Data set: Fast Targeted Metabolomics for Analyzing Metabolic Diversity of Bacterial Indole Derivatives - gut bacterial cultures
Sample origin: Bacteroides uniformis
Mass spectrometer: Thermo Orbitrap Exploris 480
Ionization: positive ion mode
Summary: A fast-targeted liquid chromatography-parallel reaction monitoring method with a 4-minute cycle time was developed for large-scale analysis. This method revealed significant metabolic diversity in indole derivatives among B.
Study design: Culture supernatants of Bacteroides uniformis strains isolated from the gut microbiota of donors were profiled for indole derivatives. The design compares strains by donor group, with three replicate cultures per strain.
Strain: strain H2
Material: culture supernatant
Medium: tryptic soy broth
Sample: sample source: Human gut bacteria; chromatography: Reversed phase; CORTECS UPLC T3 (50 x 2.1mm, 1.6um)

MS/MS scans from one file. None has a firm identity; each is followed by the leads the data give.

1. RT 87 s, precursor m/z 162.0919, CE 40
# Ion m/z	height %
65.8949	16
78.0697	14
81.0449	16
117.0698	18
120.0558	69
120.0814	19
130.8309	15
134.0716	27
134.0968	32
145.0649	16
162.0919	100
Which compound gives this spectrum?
Likely formula C10H11NO ([M+H]+, ion C10H12NO+).

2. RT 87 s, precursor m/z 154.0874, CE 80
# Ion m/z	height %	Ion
55.0544	5	C4H7+ (loss of C4H5NO2)
56.0496	7	C3H6N+ (loss of C5H6O2)
57.0701	5	C4H9+ (loss of C4H3NO2)
70.0653	11	C4H8N+ (loss of C4H4O2)
84.0810	100	C5H10N+ (loss of C3H2O2)
136.0954	4
Best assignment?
The ion is C8H12NO2+.
Candidates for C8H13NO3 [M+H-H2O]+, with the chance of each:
- 1-acetylpiperidine-2-carboxylic acid, CC(=O)N1CCCCC1C(=O)O: 0.21
- something else: 0.79

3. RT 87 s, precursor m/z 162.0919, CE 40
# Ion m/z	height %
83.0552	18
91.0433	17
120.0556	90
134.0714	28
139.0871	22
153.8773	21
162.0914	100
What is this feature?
Ion formula probably C10H12NO+. A better scan would help confirm this.

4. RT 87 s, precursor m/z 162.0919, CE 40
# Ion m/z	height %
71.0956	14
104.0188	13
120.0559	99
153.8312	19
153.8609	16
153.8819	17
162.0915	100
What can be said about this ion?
Ion formula probably C10H12NO+. A better scan would help confirm this.

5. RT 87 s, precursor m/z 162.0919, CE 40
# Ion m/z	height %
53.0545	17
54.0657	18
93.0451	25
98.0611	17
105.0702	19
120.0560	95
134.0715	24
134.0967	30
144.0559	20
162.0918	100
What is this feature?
Ion formula probably C10H12NO+. A better scan would help confirm this.

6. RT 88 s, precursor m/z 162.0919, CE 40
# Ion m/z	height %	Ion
91.0545	25	C7H7+ (loss of C3H5NO)
94.0289	15	C5H4NO+ (loss of C5H8)
105.0701	52	C8H9+ (loss of C2H3NO)
117.0703	21	C9H9+ (loss of CH3NO)
120.0559	74
134.0613	17	C8H8NO+ (loss of C2H4)
134.0716	16
144.0811	17	C10H10N+ (loss of H2O)
153.8121	15
162.0919	100	C10H12NO+ (precursor)
Best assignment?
Likely formula C10H11NO ([M+H]+, ion C10H12NO+).

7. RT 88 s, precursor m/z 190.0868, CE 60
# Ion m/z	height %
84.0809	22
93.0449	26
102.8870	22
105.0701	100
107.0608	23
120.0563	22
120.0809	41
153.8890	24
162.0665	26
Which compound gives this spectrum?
Ion formula probably C11H12NO2+. A better scan would help confirm this.

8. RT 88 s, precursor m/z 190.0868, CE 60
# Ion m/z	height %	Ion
57.9754	22
63.9640	18
80.0493	22	C5H6N+
91.0951	24
103.0545	21	C8H7+ (loss of C3H5NO2)
105.0702	100	C8H9+ (loss of C3H3NO2)
118.0655	37	C8H8N+ (loss of C3H4O2)
120.0812	45	C8H10N+ (loss of C3H2O2)
134.0716	36
153.8074	24
153.8205	23
162.1030	21
176.9455	19
Best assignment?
Likely formula C11H11NO2 ([M+H]+, ion C11H12NO2+). A better scan would help confirm this.

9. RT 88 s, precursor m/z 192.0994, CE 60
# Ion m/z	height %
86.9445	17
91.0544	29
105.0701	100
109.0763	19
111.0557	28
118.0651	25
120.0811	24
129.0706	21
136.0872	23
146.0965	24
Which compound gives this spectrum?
Small ions: 136.0872 C7H10N3+, 120.0811 C8H10N+, 118.0651 C8H8N+.

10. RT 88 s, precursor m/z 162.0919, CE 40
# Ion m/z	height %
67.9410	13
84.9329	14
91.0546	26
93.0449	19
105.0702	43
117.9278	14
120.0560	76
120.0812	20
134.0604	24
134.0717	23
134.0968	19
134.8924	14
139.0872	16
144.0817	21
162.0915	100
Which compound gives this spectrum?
Likely formula C10H11NO ([M+H]+, ion C10H12NO+).

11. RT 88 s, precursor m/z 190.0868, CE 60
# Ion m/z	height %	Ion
61.0630	16
71.9027	15
93.0449	22
98.8899	14
105.0700	100	C8H9+ (loss of C3H3NO2)
118.0653	27	C8H8N+ (loss of C3H4O2)
120.0811	32	C8H10N+ (loss of C3H2O2)
133.0775	14
134.0716	22
144.0810	34	C10H10N+ (loss of CH2O2)
162.0664	20
162.1027	17
162.1110	16
172.1112	16
Which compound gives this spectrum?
Likely formula C11H11NO2 ([M+H]+, ion C11H12NO2+). A better scan would help confirm this.

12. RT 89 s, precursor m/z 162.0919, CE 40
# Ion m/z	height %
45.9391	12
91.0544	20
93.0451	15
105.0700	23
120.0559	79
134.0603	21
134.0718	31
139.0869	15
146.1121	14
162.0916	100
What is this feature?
Likely formula C10H11NO ([M+H]+, ion C10H12NO+).

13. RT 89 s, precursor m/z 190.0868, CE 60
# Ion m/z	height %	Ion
44.9354	18
48.0667	15
56.9263	18
66.9211	23
70.0653	37	C4H8N+
91.0544	21	C7H7+ (loss of C4H5NO2)
95.0610	23
103.0545	20	C8H7+ (loss of C3H5NO2)
105.0701	100	C8H9+ (loss of C3H3NO2)
107.0607	33
118.0653	22	C8H8N+ (loss of C3H4O2)
120.0812	67	C8H10N+ (loss of C3H2O2)
134.0717	46
144.0816	26	C10H10N+ (loss of CH2O2)
147.0798	22	C10H11O+ (loss of HNCO)
162.1034	28
What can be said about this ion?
Likely formula C11H11NO2 ([M+H]+, ion C11H12NO2+). A better scan would help confirm this.

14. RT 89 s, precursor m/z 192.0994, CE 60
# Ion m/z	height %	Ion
55.0544	20	C4H7+
68.0498	20	C4H6N+
70.0653	33	C4H8N+
95.0605	18
95.9708	15
105.0700	90	C8H9+ (loss of C3H5NO2)
111.0554	100
120.0558	27
120.0811	30	C8H10N+ (loss of C3H4O2)
146.0967	28	C10H12N+ (loss of CH2O2)
153.8027	16
171.0100	14
174.1033	21
Which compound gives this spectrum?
The ion is C11H14NO2+.

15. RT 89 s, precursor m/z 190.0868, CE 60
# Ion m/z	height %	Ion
46.0257	17
93.0452	21
94.0293	16	C5H4NO+ (loss of C6H8O)
105.0701	100	C8H9+ (loss of C3H3NO2)
117.0700	18	C9H9+ (loss of C2H3NO2)
118.0654	28	C8H8N+ (loss of C3H4O2)
120.0808	37	C8H10N+ (loss of C3H2O2)
134.0716	24
138.0137	16
144.0809	22	C10H10N+ (loss of CH2O2)
Annotation?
Likely formula C11H11NO2 ([M+H]+, ion C11H12NO2+).

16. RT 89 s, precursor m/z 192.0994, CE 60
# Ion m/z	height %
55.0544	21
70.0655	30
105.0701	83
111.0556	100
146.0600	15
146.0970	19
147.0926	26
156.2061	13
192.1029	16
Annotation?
Small ions: 146.0600 C9H8NO+, 70.0655 C4H8N+, 55.0544 C4H7+.

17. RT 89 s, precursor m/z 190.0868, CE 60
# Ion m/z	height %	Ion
53.9504	22
70.0202	21
81.0449	27
105.0701	100	C8H9+ (loss of C3H3NO2)
107.8478	20
117.0701	32	C9H9+ (loss of C2H3NO2)
118.0653	32	C8H8N+ (loss of C3H4O2)
120.0811	57	C8H10N+ (loss of C3H2O2)
134.0719	35
149.8819	22
161.0535	27
175.0005	22
Identity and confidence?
Likely formula C11H11NO2 ([M+H]+, ion C11H12NO2+). A better scan would help confirm this.

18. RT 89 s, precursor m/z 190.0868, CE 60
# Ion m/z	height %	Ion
86.9426	14
93.0449	27
105.0701	100	C8H9+ (loss of C3H3NO2)
120.0812	58	C8H10N+ (loss of C3H2O2)
133.0637	16
134.0719	22	C9H10O+•
144.0814	25	C10H10N+ (loss of CH2O2)
147.0796	16
148.0873	15
162.0551	19	C9H8NO2+ (loss of C2H4)
165.8297	16
190.0881	14	C11H12NO2+ (precursor)
Best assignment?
Likely formula C11H11NO2 ([M+H]+, ion C11H12NO2+). A better scan would help confirm this.

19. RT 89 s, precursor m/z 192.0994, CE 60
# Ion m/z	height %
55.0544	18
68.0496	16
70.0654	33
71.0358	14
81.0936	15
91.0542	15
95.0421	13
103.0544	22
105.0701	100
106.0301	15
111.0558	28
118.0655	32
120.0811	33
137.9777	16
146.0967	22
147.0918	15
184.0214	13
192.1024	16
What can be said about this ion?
Small ions: 147.0918 C9H11N2+, 120.0811 C8H10N+, 118.0655 C8H8N+, 70.0654 C4H8N+, 68.0496 C4H6N+, 55.0544 C4H7+.

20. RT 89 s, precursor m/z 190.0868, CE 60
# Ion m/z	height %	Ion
103.0545	30	C8H7+ (loss of C3H5NO2)
105.0700	100	C8H9+ (loss of C3H3NO2)
118.0656	18	C8H8N+ (loss of C3H4O2)
120.0809	75	C8H10N+ (loss of C3H2O2)
134.0718	17
161.9435	18
Which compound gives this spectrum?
Likely formula C11H11NO2 ([M+H]+, ion C11H12NO2+).

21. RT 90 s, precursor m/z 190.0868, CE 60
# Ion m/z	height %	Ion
57.0139	7
59.0166	7
64.9908	7
79.0545	10	C6H7+
87.0239	7
103.0546	17	C8H7+ (loss of C3H5NO2)
105.0701	45	C8H9+ (loss of C3H3NO2)
120.0810	100	C8H10N+ (loss of C3H2O2)
134.0716	14
144.0812	10	C10H10N+ (loss of CH2O2)
162.0671	10	C10H10O2+•
185.8795	7
Identity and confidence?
Likely formula C11H11NO2 ([M+H]+, ion C11H12NO2+).
Candidates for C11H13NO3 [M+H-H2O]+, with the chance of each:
- N-acetylphenylalanine, CC(=O)NC(Cc1ccccc1)C(=O)O: 0.14
- something else: 0.86

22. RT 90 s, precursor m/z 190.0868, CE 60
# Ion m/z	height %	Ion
48.9348	10
61.9860	10
75.8976	10
91.0544	12	C7H7+ (loss of C4H5NO2)
93.0448	16
103.0545	30	C8H7+ (loss of C3H5NO2)
105.0701	57	C8H9+ (loss of C3H3NO2)
118.0652	19	C8H8N+ (loss of C3H4O2)
120.0810	100	C8H10N+ (loss of C3H2O2)
133.0705	13
134.0719	13
144.0813	24	C10H10N+ (loss of CH2O2)
145.0846	11
162.1031	12
172.0766	14	C11H10NO+ (loss of H2O)
Identity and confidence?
Likely formula C11H11NO2 ([M+H]+, ion C11H12NO2+).

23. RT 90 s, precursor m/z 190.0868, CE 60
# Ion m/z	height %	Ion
58.0743	13
63.0917	12
66.9108	12
91.0546	13	C7H7+ (loss of C4H5NO2)
93.0449	19
93.0700	13	C7H9+ (loss of C4H3NO2)
103.0545	25	C8H7+ (loss of C3H5NO2)
105.0701	79	C8H9+ (loss of C3H3NO2)
117.0701	16	C9H9+ (loss of C2H3NO2)
118.0655	16	C8H8N+ (loss of C3H4O2)
120.0811	100	C8H10N+ (loss of C3H2O2)
134.0715	21
144.0810	19	C10H10N+ (loss of CH2O2)
147.0797	18
147.1234	13
153.8033	20
188.0873	12
Identity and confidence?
Likely formula C11H11NO2 ([M+H]+, ion C11H12NO2+).

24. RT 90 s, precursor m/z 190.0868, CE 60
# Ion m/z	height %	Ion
80.0496	24	C5H6N+
87.1000	14
95.0604	14
98.0971	14
103.0541	18	C8H7+ (loss of C3H5NO2)
105.0701	100	C8H9+ (loss of C3H3NO2)
118.0653	24	C8H8N+ (loss of C3H4O2)
120.0810	83	C8H10N+ (loss of C3H2O2)
133.0638	16
134.0717	28
144.0813	17	C10H10N+ (loss of CH2O2)
190.0880	18	C11H12NO2+ (precursor)
Best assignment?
Likely formula C11H11NO2 ([M+H]+, ion C11H12NO2+).

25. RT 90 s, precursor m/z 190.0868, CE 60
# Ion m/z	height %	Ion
43.0048	17
93.0448	23
97.0627	16
105.0699	100	C8H9+ (loss of C3H3NO2)
106.9155	17
120.0723	22
120.0812	76	C8H10N+ (loss of C3H2O2)
144.0809	25	C10H10N+ (loss of CH2O2)
154.1686	17
Which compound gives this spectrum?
Likely formula C11H11NO2 ([M+H]+, ion C11H12NO2+). A better scan would help confirm this.
